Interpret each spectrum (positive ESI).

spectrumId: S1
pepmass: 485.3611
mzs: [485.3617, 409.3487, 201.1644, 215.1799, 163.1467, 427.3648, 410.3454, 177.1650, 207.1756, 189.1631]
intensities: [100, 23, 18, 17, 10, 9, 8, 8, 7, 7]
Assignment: The ion is C31H49O4+. Eluted at 8.2 min.

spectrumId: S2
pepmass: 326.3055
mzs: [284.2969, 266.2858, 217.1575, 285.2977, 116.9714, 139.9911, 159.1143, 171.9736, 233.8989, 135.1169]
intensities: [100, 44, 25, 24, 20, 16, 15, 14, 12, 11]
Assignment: The ion is C20H40NO2+. Eluted at 8.2 min.

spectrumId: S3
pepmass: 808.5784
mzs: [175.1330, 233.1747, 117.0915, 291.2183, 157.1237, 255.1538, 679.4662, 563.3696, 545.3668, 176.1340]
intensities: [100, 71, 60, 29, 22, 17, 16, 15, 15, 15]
ann: ["C9H19O3+", "C12H25O4+", "C6H13O2+", "C18H29NO2+•", null, null, null, null, "C29H53O9+", null]
Assignment: Best ion formula, uncertain: C42H82NO13+. Estimated probability 0.55. Eluted at 9.0 min.

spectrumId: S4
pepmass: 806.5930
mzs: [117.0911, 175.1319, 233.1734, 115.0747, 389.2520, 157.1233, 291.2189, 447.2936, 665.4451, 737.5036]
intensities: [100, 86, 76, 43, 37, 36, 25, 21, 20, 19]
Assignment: Fragments with one fitting formula: 117.0911 C6H13O2+. No confident formula. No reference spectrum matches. Eluted at 9.2 min.

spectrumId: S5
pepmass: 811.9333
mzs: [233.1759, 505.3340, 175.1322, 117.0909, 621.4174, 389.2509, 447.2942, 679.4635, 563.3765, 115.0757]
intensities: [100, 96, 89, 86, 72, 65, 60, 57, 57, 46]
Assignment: Fragments with one fitting formula: 117.0909 C6H13O2+, 115.0757 C6H11O2+. No confident formula. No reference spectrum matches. Eluted at 9.3 min.

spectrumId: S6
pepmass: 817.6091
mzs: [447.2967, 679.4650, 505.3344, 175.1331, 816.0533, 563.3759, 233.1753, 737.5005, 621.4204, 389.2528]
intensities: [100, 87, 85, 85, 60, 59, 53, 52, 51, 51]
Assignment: No confident formula. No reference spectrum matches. Eluted at 9.3 min.

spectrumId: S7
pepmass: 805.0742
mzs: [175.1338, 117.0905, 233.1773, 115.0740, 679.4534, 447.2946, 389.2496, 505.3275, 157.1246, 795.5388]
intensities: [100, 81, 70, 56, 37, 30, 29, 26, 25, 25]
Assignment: Fragments with one fitting formula: 117.0905 C6H13O2+. No confident formula. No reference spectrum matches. Eluted at 9.3 min.

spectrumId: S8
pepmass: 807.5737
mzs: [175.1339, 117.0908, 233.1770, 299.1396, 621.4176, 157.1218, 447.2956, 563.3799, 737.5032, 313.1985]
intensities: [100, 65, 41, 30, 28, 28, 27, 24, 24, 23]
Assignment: Best ion formula, uncertain: C46H81NO8P+. What was isolated is the M+1 isotope of that ion. Estimated probability 0.52. Eluted at 9.4 min.

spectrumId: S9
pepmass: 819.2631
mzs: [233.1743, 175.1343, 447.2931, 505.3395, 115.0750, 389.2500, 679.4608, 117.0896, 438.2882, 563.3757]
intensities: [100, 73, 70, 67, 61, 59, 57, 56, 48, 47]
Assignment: Fragments with one fitting formula: 115.0750 C6H11O2+. No confident formula. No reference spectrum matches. Eluted at 9.6 min.

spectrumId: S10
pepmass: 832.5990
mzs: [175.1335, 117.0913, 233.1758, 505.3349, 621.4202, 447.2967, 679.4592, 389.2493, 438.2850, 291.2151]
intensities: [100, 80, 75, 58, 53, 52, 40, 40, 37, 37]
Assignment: Fragments with one fitting formula: 117.0913 C6H13O2+. No confident formula. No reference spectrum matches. Eluted at 9.6 min.

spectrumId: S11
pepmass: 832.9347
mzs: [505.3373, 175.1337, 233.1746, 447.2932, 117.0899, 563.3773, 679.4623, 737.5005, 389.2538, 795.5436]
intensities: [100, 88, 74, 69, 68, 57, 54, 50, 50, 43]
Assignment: No confident formula. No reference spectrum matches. Eluted at 9.7 min.

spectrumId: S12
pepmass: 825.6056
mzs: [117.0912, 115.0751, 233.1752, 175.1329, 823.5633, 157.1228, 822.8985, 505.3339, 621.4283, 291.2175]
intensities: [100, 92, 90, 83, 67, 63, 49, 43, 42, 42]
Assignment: Fragments with one fitting formula: 117.0912 C6H13O2+, 115.0751 C6H11O2+. No confident formula. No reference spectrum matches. Eluted at 9.8 min.

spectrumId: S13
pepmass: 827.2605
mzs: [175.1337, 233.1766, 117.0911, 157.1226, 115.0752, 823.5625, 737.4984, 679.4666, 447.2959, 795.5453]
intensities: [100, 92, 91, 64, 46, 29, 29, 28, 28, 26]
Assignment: Fragments with one fitting formula: 117.0911 C6H13O2+, 115.0752 C6H11O2+. No confident formula. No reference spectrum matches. Eluted at 9.8 min.

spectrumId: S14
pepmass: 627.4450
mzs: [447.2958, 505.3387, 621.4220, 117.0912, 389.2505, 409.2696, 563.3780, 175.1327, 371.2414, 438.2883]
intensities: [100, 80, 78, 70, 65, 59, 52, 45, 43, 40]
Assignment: Fragments with one fitting formula: 117.0912 C6H13O2+. No confident formula. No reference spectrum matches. Eluted at 10.0 min.

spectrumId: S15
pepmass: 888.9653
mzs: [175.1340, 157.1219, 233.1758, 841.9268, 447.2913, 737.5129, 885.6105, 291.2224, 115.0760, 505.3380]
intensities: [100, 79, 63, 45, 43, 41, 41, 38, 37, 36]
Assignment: Fragments with one fitting formula: 157.1219 C9H17O2+. No confident formula. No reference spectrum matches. Eluted at 10.1 min.

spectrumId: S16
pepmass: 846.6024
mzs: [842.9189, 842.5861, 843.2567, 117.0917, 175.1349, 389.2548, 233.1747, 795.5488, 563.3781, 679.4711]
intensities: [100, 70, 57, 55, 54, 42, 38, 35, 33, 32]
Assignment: No confident formula. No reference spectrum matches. Eluted at 10.1 min.

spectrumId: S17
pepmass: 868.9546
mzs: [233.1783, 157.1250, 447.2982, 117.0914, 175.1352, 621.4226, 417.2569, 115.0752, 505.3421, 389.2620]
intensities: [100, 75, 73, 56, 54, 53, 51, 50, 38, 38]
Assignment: Fragments with one fitting formula: 115.0752 C6H11O2+. No confident formula. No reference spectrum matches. Eluted at 10.3 min.

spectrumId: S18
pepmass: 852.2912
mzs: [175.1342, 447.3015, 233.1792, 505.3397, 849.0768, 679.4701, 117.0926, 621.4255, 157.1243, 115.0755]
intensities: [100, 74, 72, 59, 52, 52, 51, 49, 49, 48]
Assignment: Fragments with one fitting formula: 115.0755 C6H11O2+. No confident formula. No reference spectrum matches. Eluted at 10.3 min.

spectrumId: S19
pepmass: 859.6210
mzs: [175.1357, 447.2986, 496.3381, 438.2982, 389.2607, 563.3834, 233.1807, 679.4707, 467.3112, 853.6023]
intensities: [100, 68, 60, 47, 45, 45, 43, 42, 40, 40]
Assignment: No confident formula. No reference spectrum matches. Eluted at 10.9 min.

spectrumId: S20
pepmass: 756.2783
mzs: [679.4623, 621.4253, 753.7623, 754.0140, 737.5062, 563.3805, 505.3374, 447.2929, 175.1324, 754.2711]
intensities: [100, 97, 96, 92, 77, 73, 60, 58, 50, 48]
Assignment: No confident formula. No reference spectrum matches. Eluted at 12.0 min.

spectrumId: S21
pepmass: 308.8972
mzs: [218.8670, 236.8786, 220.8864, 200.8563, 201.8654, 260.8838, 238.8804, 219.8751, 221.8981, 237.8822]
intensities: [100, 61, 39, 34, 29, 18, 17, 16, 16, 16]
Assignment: Reads as inorganic or metal-containing ion. Estimated probability 0.65. Eluted at 12.2 min.

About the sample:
Sample origin: Mus musculus
Mass spectrometer: impact
This injection: material: caecum tissue; method: C18 RP-UHPLC, Bruker Maxis Impact, positive ESI; extract: methanol-water (1:1); health: healthy
Dataset: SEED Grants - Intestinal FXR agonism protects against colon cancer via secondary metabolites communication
